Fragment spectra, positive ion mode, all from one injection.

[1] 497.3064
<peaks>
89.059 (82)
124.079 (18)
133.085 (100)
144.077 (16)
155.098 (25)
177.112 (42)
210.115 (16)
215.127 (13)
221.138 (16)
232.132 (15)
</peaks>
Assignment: Small ions: 89.059 C4H9O2+. It comes off at 3.8 min.

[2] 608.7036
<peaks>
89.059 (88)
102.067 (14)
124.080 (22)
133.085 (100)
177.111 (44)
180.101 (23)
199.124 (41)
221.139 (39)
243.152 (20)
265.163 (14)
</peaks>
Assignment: Small ions: 89.059 C4H9O2+. It comes off at 4.0 min.

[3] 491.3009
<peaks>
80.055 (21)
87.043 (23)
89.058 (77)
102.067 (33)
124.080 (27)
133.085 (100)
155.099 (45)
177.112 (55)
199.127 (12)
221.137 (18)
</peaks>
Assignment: Tentative composition C28H43O7+. A better scan would help confirm this. It comes off at 3.8 min.

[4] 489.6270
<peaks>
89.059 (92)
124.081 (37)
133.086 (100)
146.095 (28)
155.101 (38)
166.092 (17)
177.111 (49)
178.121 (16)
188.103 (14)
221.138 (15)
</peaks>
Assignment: Small ions: 133.086 C6H13O3+, 89.059 C4H9O2+. It comes off at 3.8 min.

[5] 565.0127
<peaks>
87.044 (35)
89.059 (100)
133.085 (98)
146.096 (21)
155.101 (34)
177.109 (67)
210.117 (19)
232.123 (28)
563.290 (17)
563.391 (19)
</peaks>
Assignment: Small ions: 146.096 C10H12N+, 89.059 C4H9O2+, 87.044 C4H7O2+. It comes off at 4.0 min.

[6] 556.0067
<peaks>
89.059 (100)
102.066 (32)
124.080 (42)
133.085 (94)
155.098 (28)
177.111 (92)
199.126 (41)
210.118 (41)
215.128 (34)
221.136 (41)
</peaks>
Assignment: Small ions: 89.059 C4H9O2+. It comes off at 3.9 min.

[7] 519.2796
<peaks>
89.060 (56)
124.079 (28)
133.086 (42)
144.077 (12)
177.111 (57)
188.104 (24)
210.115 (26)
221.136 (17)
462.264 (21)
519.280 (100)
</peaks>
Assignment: Tentative composition C25H43O11+. A better scan would help confirm this. It comes off at 3.8 min.

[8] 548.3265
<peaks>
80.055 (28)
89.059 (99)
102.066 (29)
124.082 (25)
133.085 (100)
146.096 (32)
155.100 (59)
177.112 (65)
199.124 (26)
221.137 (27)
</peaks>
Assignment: Tentative composition C23H50NO13+. A better scan would help confirm this. It comes off at 3.9 min.

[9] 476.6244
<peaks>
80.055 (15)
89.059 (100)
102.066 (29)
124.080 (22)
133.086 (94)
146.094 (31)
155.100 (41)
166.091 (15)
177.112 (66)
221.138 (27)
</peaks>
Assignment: Small ions: 133.086 C6H13O3+, 89.059 C4H9O2+. It comes off at 3.8 min.

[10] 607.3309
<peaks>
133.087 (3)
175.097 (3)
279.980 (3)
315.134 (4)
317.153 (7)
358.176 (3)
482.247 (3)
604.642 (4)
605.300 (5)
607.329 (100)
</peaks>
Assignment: The ion is C29H51O13+. A better scan would help confirm this. It comes off at 3.9 min.

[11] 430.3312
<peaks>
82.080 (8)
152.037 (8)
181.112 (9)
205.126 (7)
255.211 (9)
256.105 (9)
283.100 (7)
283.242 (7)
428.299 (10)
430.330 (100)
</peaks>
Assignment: Tentative composition C27H44NO3+. It comes off at 4.0 min.

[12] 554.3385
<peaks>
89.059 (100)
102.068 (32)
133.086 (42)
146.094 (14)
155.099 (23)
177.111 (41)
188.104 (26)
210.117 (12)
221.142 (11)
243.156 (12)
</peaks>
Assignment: Small ions: 133.086 C6H13O3+, 89.059 C4H9O2+. It comes off at 3.9 min.

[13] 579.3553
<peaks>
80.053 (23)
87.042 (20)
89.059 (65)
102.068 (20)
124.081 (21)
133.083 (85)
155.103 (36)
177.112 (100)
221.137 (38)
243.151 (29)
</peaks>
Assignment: Tentative composition C32H51O9+. A better scan would help confirm this. Much of the strong signal is not assigned to this ion. It comes off at 4.0 min.

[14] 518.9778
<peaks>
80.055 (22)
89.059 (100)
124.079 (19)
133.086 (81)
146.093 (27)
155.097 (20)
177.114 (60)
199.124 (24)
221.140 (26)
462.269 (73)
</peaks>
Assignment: Small ions: 133.086 C6H13O3+, 89.059 C4H9O2+. It comes off at 3.9 min.

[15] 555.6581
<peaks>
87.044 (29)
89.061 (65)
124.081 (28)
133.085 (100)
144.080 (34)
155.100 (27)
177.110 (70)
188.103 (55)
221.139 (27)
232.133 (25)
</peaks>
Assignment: Small ions: 144.080 C10H10N+, 87.044 C4H7O2+. It comes off at 3.9 min.

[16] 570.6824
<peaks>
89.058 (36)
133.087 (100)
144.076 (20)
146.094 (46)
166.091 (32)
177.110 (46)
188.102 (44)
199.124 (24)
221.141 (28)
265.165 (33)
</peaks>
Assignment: Small ions: 144.076 C5H10N3O2+. It comes off at 3.9 min.

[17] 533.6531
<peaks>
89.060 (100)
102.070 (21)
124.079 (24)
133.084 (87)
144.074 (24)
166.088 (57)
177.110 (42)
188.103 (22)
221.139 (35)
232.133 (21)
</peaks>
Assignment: Small ions: 89.060 C4H9O2+. It comes off at 3.9 min.

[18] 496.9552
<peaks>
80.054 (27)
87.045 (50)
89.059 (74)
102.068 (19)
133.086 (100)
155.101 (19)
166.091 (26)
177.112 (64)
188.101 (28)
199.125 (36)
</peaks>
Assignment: Small ions: 133.086 C6H13O3+, 89.059 C4H9O2+. It comes off at 3.8 min.

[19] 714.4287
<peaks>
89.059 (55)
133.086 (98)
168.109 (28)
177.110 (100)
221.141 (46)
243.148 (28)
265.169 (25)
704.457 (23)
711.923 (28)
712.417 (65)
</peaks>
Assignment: Small ions: 133.086 C6H13O3+, 89.059 C4H9O2+. It comes off at 3.8 min.

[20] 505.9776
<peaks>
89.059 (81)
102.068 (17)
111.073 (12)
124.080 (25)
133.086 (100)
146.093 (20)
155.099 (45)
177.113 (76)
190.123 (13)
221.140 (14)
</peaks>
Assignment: Small ions: 133.086 C6H13O3+, 89.059 C4H9O2+. It comes off at 3.9 min.

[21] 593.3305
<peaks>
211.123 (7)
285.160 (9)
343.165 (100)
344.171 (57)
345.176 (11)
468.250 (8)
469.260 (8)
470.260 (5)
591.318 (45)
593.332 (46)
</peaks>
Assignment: C33H45N4O6+; most likely C33H44N4O6 as [M+H]+. No structure assigned. Likely class: Tetrapyrroles and derivatives. It comes off at 3.8 min.
Candidates for C33H44N4O6 [M+H]+, with the chance of each: CCC1=C(C)C(=O)NC1CC1=NC(=Cc2[nH]c(CC3NC(=O)C(CC)C3C)c(C)c2CCC(=O)O)C(CCC(=O)O)=C1C (in silico) (0.12) | CCC=C(C)C(Cc1[nH]c(C=C2N=C(CC3NC(=O)C(C)=C3CC)C(C)=C2CCC(=O)O)c(CCC(=O)O)c1C)NC=O (0.04) | other (0.84)

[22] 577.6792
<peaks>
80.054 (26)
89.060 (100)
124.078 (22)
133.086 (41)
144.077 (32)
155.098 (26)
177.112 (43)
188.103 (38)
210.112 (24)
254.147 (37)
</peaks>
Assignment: Small ions: 133.086 C6H13O3+, 89.060 C4H9O2+. It comes off at 3.9 min.

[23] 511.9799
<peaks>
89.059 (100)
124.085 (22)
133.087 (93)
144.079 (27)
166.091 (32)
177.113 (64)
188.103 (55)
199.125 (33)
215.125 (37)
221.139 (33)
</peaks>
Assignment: Small ions: 89.059 C4H9O2+. It comes off at 3.8 min.

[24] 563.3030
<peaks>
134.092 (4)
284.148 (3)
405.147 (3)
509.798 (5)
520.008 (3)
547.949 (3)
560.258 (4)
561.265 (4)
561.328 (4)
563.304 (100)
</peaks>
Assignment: Tentative composition C27H47O12+. A better scan would help confirm this. It comes off at 3.9 min.

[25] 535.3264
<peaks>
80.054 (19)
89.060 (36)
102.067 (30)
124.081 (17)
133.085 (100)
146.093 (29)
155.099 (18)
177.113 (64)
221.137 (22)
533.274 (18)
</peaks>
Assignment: Tentative composition C30H47O8+. A better scan would help confirm this. It comes off at 3.9 min.

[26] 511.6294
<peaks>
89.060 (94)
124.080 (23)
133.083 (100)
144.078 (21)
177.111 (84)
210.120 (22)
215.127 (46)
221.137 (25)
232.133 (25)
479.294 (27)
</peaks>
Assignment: Small ions: 89.060 C4H9O2+. It comes off at 3.8 min.

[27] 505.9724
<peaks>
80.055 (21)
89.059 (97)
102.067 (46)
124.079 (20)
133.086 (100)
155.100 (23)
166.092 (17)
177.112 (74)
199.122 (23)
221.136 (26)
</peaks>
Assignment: Small ions: 133.086 C6H13O3+, 89.059 C4H9O2+. It comes off at 3.9 min.

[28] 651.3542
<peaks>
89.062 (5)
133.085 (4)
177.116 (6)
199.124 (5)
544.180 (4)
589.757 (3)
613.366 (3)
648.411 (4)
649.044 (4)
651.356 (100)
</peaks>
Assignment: Tentative composition C29H56NaO14+. Another ion of the same compound would help confirm this. It comes off at 4.0 min.

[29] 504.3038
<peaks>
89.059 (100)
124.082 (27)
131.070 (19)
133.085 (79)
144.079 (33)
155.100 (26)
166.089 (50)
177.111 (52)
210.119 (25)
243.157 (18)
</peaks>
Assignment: Tentative composition C21H46NO12+. A better scan would help confirm this. It comes off at 3.8 min.

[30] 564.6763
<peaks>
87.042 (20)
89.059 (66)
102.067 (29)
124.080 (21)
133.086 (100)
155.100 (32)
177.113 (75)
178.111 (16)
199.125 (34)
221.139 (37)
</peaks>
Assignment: Small ions: 133.086 C6H13O3+, 89.059 C4H9O2+. It comes off at 3.9 min.

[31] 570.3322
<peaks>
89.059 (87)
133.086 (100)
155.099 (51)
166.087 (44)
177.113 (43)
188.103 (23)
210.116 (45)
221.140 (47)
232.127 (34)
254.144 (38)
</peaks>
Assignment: Small ions: 133.086 C6H13O3+, 89.059 C4H9O2+. It comes off at 3.9 min.

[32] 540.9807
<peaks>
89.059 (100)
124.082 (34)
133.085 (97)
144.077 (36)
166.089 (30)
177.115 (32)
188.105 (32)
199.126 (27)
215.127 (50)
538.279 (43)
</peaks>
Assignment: Small ions: 89.059 C4H9O2+. It comes off at 3.9 min.

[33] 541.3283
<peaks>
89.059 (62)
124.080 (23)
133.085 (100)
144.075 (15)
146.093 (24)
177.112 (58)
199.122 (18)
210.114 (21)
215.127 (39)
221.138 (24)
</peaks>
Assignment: Small ions: 89.059 C4H9O2+. It comes off at 3.9 min.

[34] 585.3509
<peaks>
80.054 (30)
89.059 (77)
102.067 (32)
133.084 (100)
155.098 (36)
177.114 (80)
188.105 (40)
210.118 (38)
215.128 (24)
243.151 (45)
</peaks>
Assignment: Tentative composition C27H53O13+. A better scan would help confirm this. Much of the strong signal is not assigned to this ion. It comes off at 3.9 min.

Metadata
Source: Homo sapiens
Acquired on: maXis
Study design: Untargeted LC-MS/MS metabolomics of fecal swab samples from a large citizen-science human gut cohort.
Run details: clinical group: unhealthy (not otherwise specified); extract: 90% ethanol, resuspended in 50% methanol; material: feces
Data set: AmericanGut3K dataset
MassIVE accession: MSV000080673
